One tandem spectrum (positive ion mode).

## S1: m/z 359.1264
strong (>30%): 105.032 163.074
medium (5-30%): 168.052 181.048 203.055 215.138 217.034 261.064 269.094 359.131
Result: No confident formula. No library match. RT = 2.2 min

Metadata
Source: Homo sapiens
MS platform: impact
Method: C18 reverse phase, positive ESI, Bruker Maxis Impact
Clinical group: type 1 diabetes
Material: feces
Extract: methanol-water (1:1)
Study: SEED Grants - - Fecal
Keywords: GNPS, SEED Grants, Metabolomics, Fecal
